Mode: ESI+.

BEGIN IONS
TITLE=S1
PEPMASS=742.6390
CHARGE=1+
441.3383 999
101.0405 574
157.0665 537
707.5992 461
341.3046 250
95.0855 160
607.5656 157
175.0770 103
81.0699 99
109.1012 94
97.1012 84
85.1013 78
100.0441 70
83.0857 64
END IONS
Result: Fragments with one fitting formula: 109.1012 C8H13+, 97.1012 C7H13+, 95.0855 C7H11+, 85.1013 C6H13+, 83.0857 C6H11+, 81.0699 C6H9+. Formula: undetermined. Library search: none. Retention 471 s.

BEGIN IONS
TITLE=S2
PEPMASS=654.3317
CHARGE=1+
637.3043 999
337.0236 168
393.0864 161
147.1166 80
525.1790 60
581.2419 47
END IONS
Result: [M+NH4]+ of C33H50O8P2; best candidate, uncertain: CC(C)(C)c1ccc(OP2(=O)OCC3(CO2)COP(=O)(Oc2ccc(C(C)(C)C)cc2C(C)(C)C)OC3)c(C(C)(C)C)c1. Confidence 0.60. Retention 496 s.
Annotated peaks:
637.3043 C33H51O8P2+ loss of NH3
581.2419 C29H43O8P2+ loss of C4H11N
525.1790 C25H35O8P2+ loss of C8H19N
393.0864 C15H23O8P2+
337.0236 C11H15O8P2+
147.1166 C11H15+
Chance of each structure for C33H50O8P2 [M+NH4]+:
CC(C)(C)c1ccc(OP2(=O)OCC3(CO2)COP(=O)(Oc2ccc(C(C)(C)C)cc2C(C)(C)C)OC3)c(C(C)(C)C)c1: 0.60
none of these: 0.40

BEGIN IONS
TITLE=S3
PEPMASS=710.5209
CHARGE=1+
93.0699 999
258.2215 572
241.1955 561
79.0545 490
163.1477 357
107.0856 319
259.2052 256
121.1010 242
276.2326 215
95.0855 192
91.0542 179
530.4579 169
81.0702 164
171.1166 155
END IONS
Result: Tentatively the lipid HexCer 34:4;O3 (C40H71NO9, [M+H]+). Confidence 0.65. Retention 503 s.
Annotated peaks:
530.4579 C34H60NO3+ loss of C6H12O6
276.2326 C18H30NO+
259.2052 C18H27O+
258.2215 C18H28N+
241.1955 C18H25+
171.1166 C13H15+
163.1477 C12H19+
121.1010 C9H13+
107.0856 C8H11+
95.0855 C7H11+
93.0699 C7H9+
91.0542 C7H7+
81.0702 C6H9+
79.0545 C6H7+

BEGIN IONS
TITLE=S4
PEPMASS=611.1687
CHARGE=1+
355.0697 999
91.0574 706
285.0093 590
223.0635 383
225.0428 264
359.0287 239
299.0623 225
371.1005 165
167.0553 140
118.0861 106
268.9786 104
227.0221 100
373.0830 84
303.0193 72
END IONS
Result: Reads as siloxane background ion. Confidence 0.95. Retention 519 s.

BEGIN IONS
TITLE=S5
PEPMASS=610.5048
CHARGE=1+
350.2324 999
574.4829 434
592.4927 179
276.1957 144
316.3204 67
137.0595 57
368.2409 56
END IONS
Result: C36H68NO6+; most likely C36H67NO6 as [M+H]+. No structure assigned. Some main peaks are unassigned, so the spectrum may be mixed. Retention 525 s.

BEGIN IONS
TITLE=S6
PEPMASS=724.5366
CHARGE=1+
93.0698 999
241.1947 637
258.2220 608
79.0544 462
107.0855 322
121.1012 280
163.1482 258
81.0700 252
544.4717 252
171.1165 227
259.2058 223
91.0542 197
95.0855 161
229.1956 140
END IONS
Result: Losses from the precursor: C6H12O6 to 544.4717. Tentative formulas, best first: C41H74NO9+ (100% of fragment height). Top candidate: [M+H]+ of C41H73NO9. Under C41H74NO9+: assigned ions: 544.4717 C35H62NO3+, 259.2058 C18H27O+, 258.2220 C18H28N+, 241.1947 C18H25+, 229.1956 C17H25+, 171.1165 C13H15+, 163.1482 C12H19+, 121.1012 C9H13+, 107.0855 C8H11+, 95.0855 C7H11+, 93.0698 C7H9+, 91.0542 C7H7+, 81.0700 C6H9+, 79.0544 C6H7+. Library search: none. Retention 525 s.

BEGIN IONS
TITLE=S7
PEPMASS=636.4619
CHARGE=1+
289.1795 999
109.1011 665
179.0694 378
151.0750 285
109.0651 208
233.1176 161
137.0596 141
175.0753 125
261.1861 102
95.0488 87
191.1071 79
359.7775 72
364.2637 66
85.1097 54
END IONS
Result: Fragments with one fitting formula: 109.1011 C8H13+, 109.0651 C7H9O+, 95.0488 C6H7O+. Formula: undetermined. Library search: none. Retention 530 s.

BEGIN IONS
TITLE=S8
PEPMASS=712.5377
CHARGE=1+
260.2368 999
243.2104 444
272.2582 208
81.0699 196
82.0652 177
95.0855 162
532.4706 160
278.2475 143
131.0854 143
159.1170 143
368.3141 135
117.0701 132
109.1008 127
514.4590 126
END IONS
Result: Tentatively the lipid HexCer 34:3;O3 (C40H73NO9, [M+H]+). Confidence 0.60. Retention 532 s.
Annotated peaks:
532.4706 C34H62NO3+ loss of C6H12O6
278.2475 C18H32NO+
272.2582 C16H34NO2+
260.2368 C18H30N+
243.2104 C18H27+
159.1170 C12H15+
131.0854 C10H11+
117.0701 C9H9+
109.1008 C8H13+
95.0855 C7H11+
82.0652 C5H8N+
81.0699 C6H9+

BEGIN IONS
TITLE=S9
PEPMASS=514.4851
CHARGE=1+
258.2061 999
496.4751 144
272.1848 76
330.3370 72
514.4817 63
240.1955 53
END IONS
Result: Losses from the precursor: H2O to 496.4751. Tentative formulas, best first: C31H64NO4+ (72% of fragment height). Top candidate: [M+H]+ of C31H63NO4. Under C31H64NO4+: fragments: 330.3370 C20H44NO2+, 258.2061 C14H28NO3+, 240.1955 C14H26NO2+. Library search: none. Retention 538 s.

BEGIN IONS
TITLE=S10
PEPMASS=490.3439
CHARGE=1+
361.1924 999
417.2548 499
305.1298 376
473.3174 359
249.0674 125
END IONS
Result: Tentative composition C29H49NO3P+. Likely class: Benzene and substituted derivatives. Confidence 0.78. Retention 542 s.
Annotated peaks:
473.3174 C29H46O3P+ loss of NH3
417.2548 C25H38O3P+ loss of C4H11N
361.1924 C21H30O3P+ loss of C8H19N
305.1298 C17H22O3P+ loss of C12H27N
249.0674 C13H14O3P+
Chance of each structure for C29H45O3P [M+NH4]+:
bis(2,4-ditert-butylphenyl) methyl phosphite, COP(Oc1ccc(C(C)(C)C)cc1C(C)(C)C)Oc1ccc(C(C)(C)C)cc1C(C)(C)C: 0.30
CC(C)(C)c1ccc(OP(C)(=O)Oc2ccc(C(C)(C)C)cc2C(C)(C)C)c(C(C)(C)C)c1: 0.11
none of these: 0.59

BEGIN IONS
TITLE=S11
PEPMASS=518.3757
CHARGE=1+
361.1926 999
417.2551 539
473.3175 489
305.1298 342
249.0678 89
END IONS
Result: Losses from the precursor: C2H7N to 473.3175. Tentative formulas, best first: C31H53NO3P+ (91% of fragment height). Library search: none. Retention 546 s.

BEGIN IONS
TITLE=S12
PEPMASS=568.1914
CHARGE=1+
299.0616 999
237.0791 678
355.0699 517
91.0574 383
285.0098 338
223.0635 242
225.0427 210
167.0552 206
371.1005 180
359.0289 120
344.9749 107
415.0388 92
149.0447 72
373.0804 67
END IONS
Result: Reads as siloxane background ion. Confidence 0.95. Retention 546 s.

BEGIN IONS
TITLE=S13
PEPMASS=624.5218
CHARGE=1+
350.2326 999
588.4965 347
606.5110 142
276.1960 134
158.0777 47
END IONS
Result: Tentative composition C37H70NO6+. Some main peaks are unassigned, so the spectrum may be mixed. Retention 555 s.

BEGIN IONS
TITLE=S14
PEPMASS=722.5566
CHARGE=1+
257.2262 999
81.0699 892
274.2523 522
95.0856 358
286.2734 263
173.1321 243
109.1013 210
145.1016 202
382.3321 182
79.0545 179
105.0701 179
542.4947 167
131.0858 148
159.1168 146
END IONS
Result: Probably HexCer 36:3;O3, C42H77NO9, as [M+H-H2O]+. Confidence 0.88. Retention 575 s.
Annotated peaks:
542.4947 C36H64NO2+ loss of C6H12O6
382.3321 C23H44NO3+
286.2734 C17H36NO2+
274.2523 C19H32N+
257.2262 C19H29+
173.1321 C13H17+
159.1168 C12H15+
145.1016 C11H13+
131.0858 C10H11+
109.1013 C8H13+
105.0701 C8H9+
95.0856 C7H11+
81.0699 C6H9+
79.0545 C6H7+

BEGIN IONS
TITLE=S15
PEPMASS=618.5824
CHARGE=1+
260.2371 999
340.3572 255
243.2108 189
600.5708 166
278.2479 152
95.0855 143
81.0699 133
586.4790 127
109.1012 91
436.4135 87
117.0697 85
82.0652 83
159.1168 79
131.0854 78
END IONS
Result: Tentatively the lipid Cer 40:3;O2 (C40H75NO3, [M+H]+). Confidence 0.67. Retention 582 s.
Annotated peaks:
600.5708 C40H74NO2+ loss of H2O
436.4135 C28H54NO2+ loss of C12H22O
340.3572 C22H46NO+
278.2479 C18H32NO+
260.2371 C18H30N+
243.2108 C18H27+
159.1168 C12H15+
131.0854 C10H11+
117.0697 C9H9+
109.1012 C8H13+
95.0855 C7H11+
82.0652 C5H8N+
81.0699 C6H9+

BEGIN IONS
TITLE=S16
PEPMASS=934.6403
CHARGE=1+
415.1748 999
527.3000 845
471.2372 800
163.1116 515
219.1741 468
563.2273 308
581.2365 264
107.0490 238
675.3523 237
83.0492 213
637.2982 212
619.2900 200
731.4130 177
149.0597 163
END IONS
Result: Likely CC(C)(C)c1cc(CCC(=O)OCC(CO)(COC(=O)CCc2cc(C(C)(C)C)c(O)c(C(C)(C)C)c2)COC(=O)CCc2cc(C(C)(C)C)c(O)c(C(C)(C)C)c2)cc(C(C)(C)C)c1O (C56H84O10, [M+NH4]+). Confidence 0.74. Retention 583 s.
Annotated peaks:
637.2982 C36H45O10+
581.2365 C32H37O10+
527.3000 C31H43O7+
471.2372 C27H35O7+
415.1748 C23H27O7+
219.1741 C15H23O+ (*Cc1cc(C(C)(C)C)c(O)c(C(C)(C)C)c1)
163.1116 C11H15O+
149.0597 C9H9O2+
107.0490 C7H7O+ hydroxybenzyl
83.0492 C5H7O+
Chance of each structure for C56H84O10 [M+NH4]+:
CC(C)(C)c1cc(CCC(=O)OCC(CO)(COC(=O)CCc2cc(C(C)(C)C)c(O)c(C(C)(C)C)c2)COC(=O)CCc2cc(C(C)(C)C)c(O)c(C(C)(C)C)c2)cc(C(C)(C)C)c1O: 0.74
none of these: 0.26

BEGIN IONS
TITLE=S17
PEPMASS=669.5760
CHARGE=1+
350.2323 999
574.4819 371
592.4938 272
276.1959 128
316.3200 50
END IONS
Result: Tentative formulas, best first: C39H77N2O6+ (89% of fragment height). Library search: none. Retention 585 s.

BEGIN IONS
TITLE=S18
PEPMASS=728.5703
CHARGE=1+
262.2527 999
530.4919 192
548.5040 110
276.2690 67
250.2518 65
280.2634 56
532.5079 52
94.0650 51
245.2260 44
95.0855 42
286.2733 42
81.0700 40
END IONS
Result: Tentatively the lipid HexCer 35:2;O3 (C41H77NO9, [M+H]+). Confidence 0.89. Retention 586 s.
Annotated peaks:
548.5040 C35H66NO3+ loss of C6H12O6
532.5079 C35H66NO2+ loss of C6H12O7
530.4919 C35H64NO2+ loss of C6H14O7
286.2733 C17H36NO2+
280.2634 C18H34NO+
276.2690 C19H34N+
262.2527 C18H32N+
250.2518 C17H32N+
245.2260 C18H29+
95.0855 C7H11+
94.0650 C6H8N+
81.0700 C6H9+

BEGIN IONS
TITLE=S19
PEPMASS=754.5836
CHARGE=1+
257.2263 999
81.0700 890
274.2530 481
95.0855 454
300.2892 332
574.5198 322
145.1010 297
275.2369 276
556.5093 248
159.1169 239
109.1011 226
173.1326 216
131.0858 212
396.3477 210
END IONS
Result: Probably HexCer 37:3;O3, C43H79NO9, as [M+H]+. Confidence 0.79. Retention 608 s.
Annotated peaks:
574.5198 C37H68NO3+ loss of C6H12O6
556.5093 C37H66NO2+ loss of C6H14O7
396.3477 C24H46NO3+
300.2892 C18H38NO2+
275.2369 C19H31O+
274.2530 C19H32N+
257.2263 C19H29+
173.1326 C13H17+
159.1169 C12H15+
145.1010 C11H13+
131.0858 C10H11+
109.1011 C8H13+
95.0855 C7H11+
81.0700 C6H9+

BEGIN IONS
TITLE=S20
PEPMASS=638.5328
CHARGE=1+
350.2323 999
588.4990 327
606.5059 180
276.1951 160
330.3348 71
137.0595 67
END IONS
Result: Tentative composition C38H72NO6+. Confidence 0.83. Retention 608 s.
Annotated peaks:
588.4990 C37H66NO4+ loss of CH6O2
350.2323 C20H32NO4+
276.1951 C17H26NO2+
137.0595 C8H9O2+

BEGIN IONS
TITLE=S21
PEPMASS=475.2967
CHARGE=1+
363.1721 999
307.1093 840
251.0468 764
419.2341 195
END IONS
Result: [M+H]+ of C28H43O4P; best candidate, uncertain: bis(2,4-ditert-butylphenyl) hydrogen phosphate, CC(C)(C)c1ccc(OP(=O)(O)Oc2ccc(C(C)(C)C)cc2C(C)(C)C)c(C(C)(C)C)c1. Likely class: Organic phosphoric acids and derivatives. Confidence 0.59. Retention 609 s.
Annotated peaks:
419.2341 C24H36O4P+ loss of C4H8
363.1721 C20H28O4P+ loss of C8H16
307.1093 C16H20O4P+ loss of C12H24
251.0468 C12H12O4P+
Chance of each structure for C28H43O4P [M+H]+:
bis(2,4-ditert-butylphenyl) hydrogen phosphate, CC(C)(C)c1ccc(OP(=O)(O)Oc2ccc(C(C)(C)C)cc2C(C)(C)C)c(C(C)(C)C)c1: 0.59
none of these: 0.41

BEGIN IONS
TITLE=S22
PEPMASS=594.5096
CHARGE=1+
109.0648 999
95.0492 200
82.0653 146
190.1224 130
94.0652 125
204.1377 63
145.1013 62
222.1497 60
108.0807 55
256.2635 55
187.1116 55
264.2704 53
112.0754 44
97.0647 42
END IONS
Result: Tentative composition C36H68NO5+. Confidence 0.70. Retention 615 s.
Annotated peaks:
256.2635 C16H34NO+
222.1497 C13H20NO2+
204.1377 C13H18NO+
190.1224 C12H16NO+
187.1116 C13H15O+
145.1013 C11H13+
112.0754 C6H10NO+
109.0648 C7H9O+
108.0807 C7H10N+
97.0647 C6H9O+
95.0492 C6H7O+
94.0652 C6H8N+
82.0653 C5H8N+

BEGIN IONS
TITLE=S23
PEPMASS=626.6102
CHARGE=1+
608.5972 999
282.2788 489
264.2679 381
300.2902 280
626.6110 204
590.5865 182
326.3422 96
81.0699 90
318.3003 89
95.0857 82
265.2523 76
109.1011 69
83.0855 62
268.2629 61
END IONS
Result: Tentatively the lipid Cer 39:0;O3 (C39H79NO4, [M+H]+). Confidence 0.60. Retention 616 s.
Annotated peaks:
626.6110 precursor
608.5972 C39H78NO3+ loss of H2O
590.5865 C39H76NO2+ loss of 2 H2O
326.3422 C21H44NO+
318.3003 C18H40NO3+
300.2902 C18H38NO2+
282.2788 C18H36NO+
268.2629 C17H34NO+
265.2523 C18H33O+
264.2679 C18H34N+
109.1011 C8H13+
95.0857 C7H11+
83.0855 C6H11+
81.0699 C6H9+

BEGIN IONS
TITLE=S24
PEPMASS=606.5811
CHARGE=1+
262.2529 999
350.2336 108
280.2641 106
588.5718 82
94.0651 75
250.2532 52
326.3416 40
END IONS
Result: Tentatively the lipid Cer 39:2;O2 (C39H75NO3, [M+H]+). Confidence 0.62. Retention 622 s.
Annotated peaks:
588.5718 C39H74NO2+ loss of H2O
326.3416 C21H44NO+
280.2641 C18H34NO+
262.2529 C18H32N+
250.2532 C17H32N+
94.0651 C6H8N+

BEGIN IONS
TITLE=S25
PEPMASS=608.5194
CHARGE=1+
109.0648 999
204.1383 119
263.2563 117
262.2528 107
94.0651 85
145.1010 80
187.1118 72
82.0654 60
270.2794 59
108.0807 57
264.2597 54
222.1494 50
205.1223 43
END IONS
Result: Fragments with one fitting formula: 145.1010 C11H13+, 109.0648 C7H9O+, 108.0807 C7H10N+, 94.0651 C6H8N+, 82.0654 C5H8N+. Formula: undetermined. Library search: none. Retention 630 s.

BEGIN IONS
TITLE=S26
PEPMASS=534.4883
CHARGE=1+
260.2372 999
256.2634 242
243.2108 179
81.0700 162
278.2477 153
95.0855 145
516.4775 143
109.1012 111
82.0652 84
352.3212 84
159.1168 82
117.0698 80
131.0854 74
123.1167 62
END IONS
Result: Tentatively the lipid Cer 34:3;O2 (C34H63NO3, [M+H]+). Confidence 0.63. Retention 631 s.
Annotated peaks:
516.4775 C34H62NO2+ loss of H2O
352.3212 C22H42NO2+ loss of C12H22O
278.2477 C18H32NO+
260.2372 C18H30N+
256.2634 C16H34NO+
243.2108 C18H27+
159.1168 C12H15+
131.0854 C10H11+
123.1167 C9H15+
117.0698 C9H9+
109.1012 C8H13+
95.0855 C7H11+
82.0652 C5H8N+
81.0700 C6H9+

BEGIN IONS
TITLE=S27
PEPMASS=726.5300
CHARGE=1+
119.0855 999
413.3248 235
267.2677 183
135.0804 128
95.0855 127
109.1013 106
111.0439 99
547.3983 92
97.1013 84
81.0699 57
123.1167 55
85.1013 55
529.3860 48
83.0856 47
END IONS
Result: Tentative formulas, best first: C44H72NO7+ (93% of fragment height). Top candidate: [M+H]+ of C44H71NO7. Under C44H72NO7+: assigned ions: 547.3983 C33H55O6+, 413.3248 C24H45O5+, 267.2677 C18H35O+, 135.0804 C9H11O+, 123.1167 C9H15+, 119.0855 C9H11+, 111.0439 C6H7O2+, 109.1013 C8H13+, 97.1013 C7H13+, 95.0855 C7H11+, 85.1013 C6H13+, 83.0856 C6H11+, 81.0699 C6H9+. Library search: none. Retention 635 s.

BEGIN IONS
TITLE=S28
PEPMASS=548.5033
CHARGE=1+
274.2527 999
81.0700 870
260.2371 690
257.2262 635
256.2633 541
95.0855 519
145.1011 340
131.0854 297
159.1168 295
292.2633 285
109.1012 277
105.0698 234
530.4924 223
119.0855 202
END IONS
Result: Tentatively the lipid Cer 35:3;O2 (C35H65NO3, [M+H]+). Confidence 0.83. Retention 648 s.
Annotated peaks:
530.4924 C35H64NO2+ loss of H2O
292.2633 C19H34NO+
274.2527 C19H32N+
260.2371 C18H30N+
257.2262 C19H29+
256.2633 C16H34NO+
159.1168 C12H15+
145.1011 C11H13+
131.0854 C10H11+
119.0855 C9H11+
109.1012 C8H13+
105.0698 C8H9+
95.0855 C7H11+
81.0700 C6H9+

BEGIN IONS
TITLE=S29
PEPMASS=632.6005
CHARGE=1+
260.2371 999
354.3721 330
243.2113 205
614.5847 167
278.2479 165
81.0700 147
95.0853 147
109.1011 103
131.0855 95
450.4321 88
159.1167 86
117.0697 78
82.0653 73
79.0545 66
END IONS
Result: Fragments with one fitting formula: 159.1167 C12H15+, 131.0855 C10H11+, 117.0697 C9H9+, 109.1011 C8H13+, 95.0853 C7H11+, 82.0653 C5H8N+, 81.0700 C6H9+, 79.0545 C6H7+. Formula: undetermined. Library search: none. Retention 679 s.

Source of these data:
Organism: Tunicata
MS platform: 6545 Q-TOF LC/MS
Preparation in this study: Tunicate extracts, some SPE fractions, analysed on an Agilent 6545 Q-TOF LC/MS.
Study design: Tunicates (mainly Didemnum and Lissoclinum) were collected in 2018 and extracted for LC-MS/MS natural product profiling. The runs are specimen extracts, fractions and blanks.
Method: Agilent 6545 Q-TOF LC/MS
Material: tunicate
Title: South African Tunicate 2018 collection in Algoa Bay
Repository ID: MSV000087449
